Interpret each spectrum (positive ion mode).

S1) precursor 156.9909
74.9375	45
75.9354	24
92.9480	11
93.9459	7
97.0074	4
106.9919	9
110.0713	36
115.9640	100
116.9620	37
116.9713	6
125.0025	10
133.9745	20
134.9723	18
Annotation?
Likely inorganic or metal-containing ion. (p = 0.80). Retention 1614 s.

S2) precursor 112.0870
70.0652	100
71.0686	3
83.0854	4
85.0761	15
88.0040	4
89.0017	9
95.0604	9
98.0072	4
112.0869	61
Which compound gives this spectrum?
C5H10N3+; most likely C5H9N3 as [M+H]+. No structure assigned. (p = 0.89). Retention 1192 s.
Candidates for C5H9N3 [M+H]+, with the chance of each: 2,5-dihydropyrrole-1-carboximidamide, N=C(N)N1CC=CC1, p=0.23; 5-imino-3,4-dihydro-2H-pyridin-6-amine, N=C1CCCN=C1N, p=0.13; 6-methyl-4,5-dihydropyrimidin-2-amine, CC1=NC(N)=NCC1, p=0.07; none of these, p=0.57
Fragment ions: 70.0652 C4H8N+ (loss of CH2N2); 85.0761 C4H9N2+ (loss of HCN); 95.0604 C5H7N2+ (loss of NH3); 112.0869 C5H10N3+ (precursor)

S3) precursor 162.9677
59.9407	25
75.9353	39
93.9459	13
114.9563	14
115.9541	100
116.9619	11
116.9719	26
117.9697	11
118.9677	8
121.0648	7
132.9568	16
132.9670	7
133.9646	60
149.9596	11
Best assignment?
Likely inorganic or metal-containing ion. (p = 0.80). Retention 1616 s.

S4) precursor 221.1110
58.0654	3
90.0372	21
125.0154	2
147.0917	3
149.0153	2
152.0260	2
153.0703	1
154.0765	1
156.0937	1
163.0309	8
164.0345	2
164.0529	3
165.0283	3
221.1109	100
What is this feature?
Likely Xylazine, Cc1cccc(C)c1NC1=NCCCS1 (C12H16N2S, [M+H]+). Class: Benzene and substituted derivatives. (p = 0.84). Retention 326 s.
Candidates for C12H16N2S [M+H]+, with the chance of each: Xylazine, Cc1cccc(C)c1NC1=NCCCS1, p=0.84; none of these, p=0.16
Fragment ions: 58.0654 C3H8N+; 90.0372 C3H8NS+; 147.0917 C9H11N2+ (loss of C3H6S); 164.0529 C9H10NS+ (loss of C3H7N); 221.1109 C12H17N2S+ (precursor)

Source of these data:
Sample origin: Mus musculus
Study design: Study of how hypoxia-inducible factor 1 mediated protection against oxygen-induced retinopathy in newborn mice involves serine and 1-carbon metabolism. Untargeted metabolite profiling compares mice given a hypoxia mimetic with controls, in plasma and retina.
Preparation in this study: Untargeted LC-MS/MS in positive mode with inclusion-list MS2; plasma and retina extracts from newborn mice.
Method: positive mode LC-MS/MS
Dataset: MetaboLights MTBLS856 - GNPS Serine and 1-carbon metabolism are required for HIF-mediated protection against retinopathy of prematurity.
